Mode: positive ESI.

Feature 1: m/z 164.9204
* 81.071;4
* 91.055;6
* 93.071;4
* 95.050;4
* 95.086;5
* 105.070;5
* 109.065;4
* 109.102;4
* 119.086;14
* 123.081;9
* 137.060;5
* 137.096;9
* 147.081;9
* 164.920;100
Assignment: Not annotated. tR 37 s.

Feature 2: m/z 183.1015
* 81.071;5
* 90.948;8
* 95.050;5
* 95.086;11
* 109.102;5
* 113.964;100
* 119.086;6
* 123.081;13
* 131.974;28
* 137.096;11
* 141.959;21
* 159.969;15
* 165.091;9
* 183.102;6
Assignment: Best ion formula, uncertain: C10H15O3+. Much of the strong signal is not assigned to this ion. tR 32 s.

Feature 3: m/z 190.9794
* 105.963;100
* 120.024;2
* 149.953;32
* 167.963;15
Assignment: Reads as inorganic or metal-containing ion. Confidence 0.80. tR 35 s.

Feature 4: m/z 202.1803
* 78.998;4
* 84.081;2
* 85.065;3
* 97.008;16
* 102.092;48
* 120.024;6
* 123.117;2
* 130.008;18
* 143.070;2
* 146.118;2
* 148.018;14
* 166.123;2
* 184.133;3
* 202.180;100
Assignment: Ion formula C11H24NO2+; adduct and structure open. tR 39 s.

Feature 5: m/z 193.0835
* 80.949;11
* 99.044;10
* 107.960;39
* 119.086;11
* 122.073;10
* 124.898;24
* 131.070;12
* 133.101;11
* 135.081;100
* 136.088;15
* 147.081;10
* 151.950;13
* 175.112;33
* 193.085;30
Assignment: Best ion formula, uncertain: C9H14NaO3+. This spectrum alone may not be enough to confirm it. Confidence 0.68. tR 37 s.
Peak assignments: 193.085 C9H14NaO3+ precursor | 136.088 C9H12O+• | 131.070 C6H11O3+ loss of C3H3Na | 122.073 C8H10O+• | 119.086 C9H11+ loss of H3NaO3 | 99.044 C5H7O2+ loss of C4H7NaO

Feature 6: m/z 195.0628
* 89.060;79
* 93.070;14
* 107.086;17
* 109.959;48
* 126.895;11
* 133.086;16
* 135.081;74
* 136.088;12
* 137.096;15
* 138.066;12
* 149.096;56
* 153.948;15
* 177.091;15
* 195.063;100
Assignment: Best ion formula, uncertain: C8H12NaO4+. tR 44 s.

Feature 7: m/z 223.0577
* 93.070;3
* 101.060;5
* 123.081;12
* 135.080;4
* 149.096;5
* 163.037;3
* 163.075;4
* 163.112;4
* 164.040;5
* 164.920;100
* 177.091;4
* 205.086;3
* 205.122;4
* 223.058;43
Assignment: Best ion formula, uncertain: C9H12NaO5+. tR 44 s.

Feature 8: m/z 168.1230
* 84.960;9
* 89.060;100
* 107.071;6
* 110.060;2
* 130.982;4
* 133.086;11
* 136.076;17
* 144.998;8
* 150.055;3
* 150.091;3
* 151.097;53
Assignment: Likely Triethylene glycol, OCCOCCOCCO (C6H14O4, [M+NH4]+). Class: Organooxygen compounds. Confidence 0.79. tR 57 s.
Ranked candidates for C6H14O4 [M+NH4]+: Triethylene glycol, OCCOCCOCCO (79%) | other (21%)
Peak assignments: 151.097 C6H15O4+ loss of NH3 | 107.071 C4H11O3+ (*OCCOCCO) | 89.060 C4H9O2+ (*CCOCCO)

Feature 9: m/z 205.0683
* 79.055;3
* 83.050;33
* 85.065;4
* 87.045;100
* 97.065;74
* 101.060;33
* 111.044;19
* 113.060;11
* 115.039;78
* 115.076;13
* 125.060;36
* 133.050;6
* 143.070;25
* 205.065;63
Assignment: Tentative formulas, best first: C6H14NaO6+ (score 0.41, explains 73%). Low-mass fragments fit 133.050 C5H9O4+. tR 45 s.

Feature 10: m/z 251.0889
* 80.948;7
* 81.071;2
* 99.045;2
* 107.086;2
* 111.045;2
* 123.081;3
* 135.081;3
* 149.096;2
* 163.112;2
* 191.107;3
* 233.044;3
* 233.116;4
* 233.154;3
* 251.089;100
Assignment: Low-mass fragments fit 111.045 C6H7O2+, 107.086 C8H11+, 99.045 C5H7O2+, 81.071 C6H9+. tR 47 s.

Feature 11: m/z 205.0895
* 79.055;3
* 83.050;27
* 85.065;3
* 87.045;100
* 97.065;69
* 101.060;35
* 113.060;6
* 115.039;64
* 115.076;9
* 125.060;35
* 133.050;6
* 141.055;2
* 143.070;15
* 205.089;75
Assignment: Tentative formulas, best first: C9H17O3S+ (score 0.81, explains 93%). Under C9H17O3S+: main product ions: 143.070 C7H11O3+, 125.060 C7H9O2+, 115.076 C6H11O2+, 115.039 C5H7O3+, 113.060 C6H9O2+, 101.060 C5H9O2+, 97.065 C6H9O+, 87.045 C4H7O2+, 83.050 C5H7O+. tR 52 s.

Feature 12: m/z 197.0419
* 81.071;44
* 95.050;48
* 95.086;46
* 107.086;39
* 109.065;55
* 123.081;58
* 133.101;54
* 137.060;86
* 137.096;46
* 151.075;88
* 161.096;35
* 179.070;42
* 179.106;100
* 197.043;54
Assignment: Best ion formula, uncertain: C7H10NaO5+. Much of the strong signal is not assigned to this ion. tR 51 s.

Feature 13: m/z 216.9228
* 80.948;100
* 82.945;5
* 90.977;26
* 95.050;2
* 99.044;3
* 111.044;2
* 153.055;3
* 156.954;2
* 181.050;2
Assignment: Likely salt cluster ion: C2O2ClF3Na3+. Confidence 0.97. tR 45 s.

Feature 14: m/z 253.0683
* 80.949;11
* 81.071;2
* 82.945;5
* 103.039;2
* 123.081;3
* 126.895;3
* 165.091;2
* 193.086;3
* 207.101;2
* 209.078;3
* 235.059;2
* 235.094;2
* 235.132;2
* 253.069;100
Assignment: Ion formula C10H14NaO6+; adduct and structure open. This ion alone may not settle the call. tR 45 s.

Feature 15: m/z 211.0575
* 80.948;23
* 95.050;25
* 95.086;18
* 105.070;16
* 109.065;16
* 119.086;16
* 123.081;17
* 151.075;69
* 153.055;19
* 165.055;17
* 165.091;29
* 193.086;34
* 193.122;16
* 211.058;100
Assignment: Low-mass fragments fit 109.065 C7H9O+, 95.050 C6H7O+. tR 48 s.

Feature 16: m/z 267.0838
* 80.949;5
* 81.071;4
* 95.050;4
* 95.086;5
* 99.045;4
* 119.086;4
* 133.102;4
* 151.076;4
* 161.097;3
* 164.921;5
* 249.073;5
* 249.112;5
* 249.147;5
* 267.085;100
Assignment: Best ion formula, uncertain: C11H16NaO6+. Confidence 0.60. tR 50 s.
Peak assignments: 267.085 C11H16NaO6+ precursor | 151.076 C9H11O2+ loss of C2H5NaO4 | 119.086 C9H11+ loss of C2H5NaO6 | 99.045 C5H7O2+ loss of C6H9NaO4 | 95.086 C7H11+ loss of C4H5NaO6 | 95.050 C6H7O+ loss of C5H9NaO5 | 81.071 C6H9+ loss of C5H7NaO6

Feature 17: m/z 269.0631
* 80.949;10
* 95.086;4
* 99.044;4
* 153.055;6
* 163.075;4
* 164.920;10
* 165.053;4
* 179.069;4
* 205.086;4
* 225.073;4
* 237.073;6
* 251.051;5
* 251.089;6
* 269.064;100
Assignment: C10H14NaO7+; most likely C10H14O7 as [M+Na]+. No structure assigned. Confidence 0.80. tR 47 s.
Peak assignments: 269.064 C10H14NaO7+ precursor | 225.073 C9H14NaO5+ loss of CO2 | 179.069 C8H12NaO3+ loss of C2H2O4 | 165.053 C7H10NaO3+ loss of C3H4O4 | 153.055 C8H9O3+ loss of C2H5NaO4 | 99.044 C5H7O2+ loss of C5H7NaO5 | 95.086 C7H11+ loss of C3H3NaO7

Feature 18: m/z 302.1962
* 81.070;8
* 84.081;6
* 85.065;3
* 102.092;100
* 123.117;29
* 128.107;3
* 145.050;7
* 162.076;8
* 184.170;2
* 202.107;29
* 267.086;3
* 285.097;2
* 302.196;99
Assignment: Tentatively CC1(C)CC(OC(=O)CCC(=O)O)CC(C)(C)N1CCO or a related isomer (C15H27NO5, [M+H]+). Confidence 0.51. tR 47 s.
Ranked candidates for C15H27NO5 [M+H]+: CC1(C)CC(O)CC(C)(C)N1CCOC(=O)CCC(=O)O (30%) | CC1(C)CC(OC(=O)CCC(=O)O)CC(C)(C)N1CCO (30%) | other (40%)
Peak assignments: 302.196 C15H28NO5+ precursor | 202.107 C9H16NO4+ loss of C6H12O | 162.076 C6H12NO4+ loss of C9H16O | 145.050 C6H9O4+ loss of C9H19NO | 123.117 C9H15+ loss of C6H13NO5 | 102.092 C5H12NO+ | 84.081 C5H10N+ | 81.070 C6H9+

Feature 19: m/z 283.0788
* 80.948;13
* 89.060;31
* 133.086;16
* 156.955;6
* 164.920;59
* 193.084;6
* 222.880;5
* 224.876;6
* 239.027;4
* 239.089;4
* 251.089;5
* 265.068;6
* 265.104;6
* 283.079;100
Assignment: C11H16NaO7+; most likely C11H16O7 as [M+Na]+. No structure assigned. tR 42 s.

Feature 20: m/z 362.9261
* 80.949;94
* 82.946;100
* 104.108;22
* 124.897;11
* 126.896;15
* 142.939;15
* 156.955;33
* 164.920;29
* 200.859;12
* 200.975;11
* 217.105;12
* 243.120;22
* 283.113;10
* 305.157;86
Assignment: Reads as inorganic or metal-containing ion. This scan alone may not settle the call. Confidence 0.78. tR 37 s.

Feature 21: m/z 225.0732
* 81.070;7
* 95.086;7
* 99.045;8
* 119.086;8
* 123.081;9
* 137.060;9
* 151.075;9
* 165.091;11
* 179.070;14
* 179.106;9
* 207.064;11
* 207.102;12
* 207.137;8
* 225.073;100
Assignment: C9H14NaO5+; most likely C9H14O5 as [M+Na]+. No structure assigned. This scan alone may not settle the call. Confidence 0.72. tR 48 s.
Peak assignments: 225.073 C9H14NaO5+ precursor | 207.064 C9H12NaO4+ loss of H2O | 151.075 C9H11O2+ loss of H3NaO3 | 137.060 C8H9O2+ loss of CH5NaO3 | 99.045 C5H7O2+ loss of C4H7NaO3 | 95.086 C7H11+ loss of C2H3NaO5 | 81.070 C6H9+ loss of C3H5NaO5

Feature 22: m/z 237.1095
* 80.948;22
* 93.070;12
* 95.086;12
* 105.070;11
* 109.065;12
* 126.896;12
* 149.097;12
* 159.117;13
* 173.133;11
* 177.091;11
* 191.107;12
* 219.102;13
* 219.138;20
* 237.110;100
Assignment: Best ion formula, uncertain: C11H18NaO4+. Confidence 0.59. tR 36 s.
Peak assignments: 237.110 C11H18NaO4+ precursor | 177.091 C11H13O2+ loss of H5NaO2 | 149.097 C10H13O+ loss of CH5NaO3 | 109.065 C7H9O+ loss of C4H9NaO3 | 105.070 C8H9+ loss of C3H9NaO4 | 95.086 C7H11+ loss of C4H7NaO4 | 93.070 C7H9+ loss of C4H9NaO4

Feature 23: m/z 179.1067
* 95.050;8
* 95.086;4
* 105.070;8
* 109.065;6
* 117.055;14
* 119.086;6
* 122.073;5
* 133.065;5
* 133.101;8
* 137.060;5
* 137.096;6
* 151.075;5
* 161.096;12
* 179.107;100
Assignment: Ion formula C11H15O2+; adduct and structure open. Confidence 0.99. tR 47 s.
Peak assignments: 179.107 C11H15O2+ precursor | 161.096 C11H13O+ loss of H2O | 151.075 C9H11O2+ loss of C2H4 | 137.060 C8H9O2+ loss of C3H6 | 133.065 C9H9O+ loss of C2H6O | 122.073 C8H10O+• | 119.086 C9H11+ loss of C2H4O2 | 109.065 C7H9O+ loss of C4H6O | 105.070 C8H9+ loss of C3H6O2 | 95.086 C7H11+ loss of C4H4O2 | 95.050 C6H7O+ loss of C5H8O

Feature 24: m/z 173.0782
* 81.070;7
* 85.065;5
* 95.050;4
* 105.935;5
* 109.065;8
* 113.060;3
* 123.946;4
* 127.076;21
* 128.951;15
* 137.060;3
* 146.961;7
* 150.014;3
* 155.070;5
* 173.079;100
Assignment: Best ion formula, uncertain: C6H14NaO4+. This scan alone may not settle the call. tR 54 s.

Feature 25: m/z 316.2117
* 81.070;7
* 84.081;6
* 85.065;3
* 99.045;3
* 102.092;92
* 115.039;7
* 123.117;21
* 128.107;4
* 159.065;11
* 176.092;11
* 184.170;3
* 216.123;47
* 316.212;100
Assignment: [M+H]+ of C16H29NO5; best candidate, uncertain: COC(=O)CCC(=O)OCCN1C(C)(C)CC(O)CC1(C)C. Class: Fatty Acyls. Confidence 0.62. tR 49 s.
Ranked candidates for C16H29NO5 [M+H]+: COC(=O)CCC(=O)OCCN1C(C)(C)CC(O)CC1(C)C (62%) | C=C(CC(=O)OC)OOCCN1C(C)(C)CC(O)CC1(C)C (7%) | COC(=O)CCC(=O)OCCN1C(C)(C)CCC(O)C1(C)C (5%) | other (26%)
Peak assignments: 316.212 C16H30NO5+ precursor | 216.123 C10H18NO4+ loss of C6H12O | 176.092 C7H14NO4+ loss of C9H16O | 159.065 C7H11O4+ loss of C9H19NO | 128.107 C7H14NO+ loss of C9H16O4 | 123.117 C9H15+ loss of C7H15NO5 | 115.039 C5H7O3+ | 102.092 C5H12NO+ | 84.081 C5H10N+ | 81.070 C6H9+

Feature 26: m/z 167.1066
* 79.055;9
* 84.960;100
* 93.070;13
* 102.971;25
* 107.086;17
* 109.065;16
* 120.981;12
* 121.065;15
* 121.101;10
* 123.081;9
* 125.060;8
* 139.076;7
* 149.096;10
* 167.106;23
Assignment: C10H15O2+; most likely C10H14O2 as [M+H]+. No structure assigned. Much of the strong signal is not assigned to this ion. tR 53 s.

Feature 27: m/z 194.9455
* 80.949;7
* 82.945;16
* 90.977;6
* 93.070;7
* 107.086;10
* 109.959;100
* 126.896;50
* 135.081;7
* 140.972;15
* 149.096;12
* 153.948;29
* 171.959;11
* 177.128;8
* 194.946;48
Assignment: Reads as inorganic or metal-containing ion. Confidence 0.80. tR 36 s.

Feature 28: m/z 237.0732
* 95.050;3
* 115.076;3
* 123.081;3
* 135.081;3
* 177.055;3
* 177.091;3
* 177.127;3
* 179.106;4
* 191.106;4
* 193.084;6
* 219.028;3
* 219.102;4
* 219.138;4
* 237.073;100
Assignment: C10H14NaO5+; most likely C10H14O5 as [M+Na]+. No structure assigned. Confidence 0.87. tR 48 s.
Peak assignments: 237.073 C10H14NaO5+ precursor | 193.084 C9H14NaO3+ loss of CO2 | 177.055 C10H9O3+ loss of H5NaO2 | 115.076 C6H11O2+ loss of C4H3NaO3 | 95.050 C6H7O+ loss of C4H7NaO4

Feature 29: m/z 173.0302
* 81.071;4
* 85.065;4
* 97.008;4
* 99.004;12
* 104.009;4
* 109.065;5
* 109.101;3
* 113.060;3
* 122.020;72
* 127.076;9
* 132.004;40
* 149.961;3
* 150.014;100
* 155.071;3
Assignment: Unassigned. tR 34 s.

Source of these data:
Species named by the depositors: Lingulodinium
Mass spectrometer: Q Exactive
Method: positive mode
Setting: coastal pier, red tide bloom
Material: sea spray aerosol (PPL extracted)
Data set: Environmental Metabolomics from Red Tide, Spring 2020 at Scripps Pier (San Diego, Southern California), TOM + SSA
Tags: DOM, TOM, Environmental Metabolomics, Sea Spray Aerosols, Red Tide, Dinoflagelate
Repository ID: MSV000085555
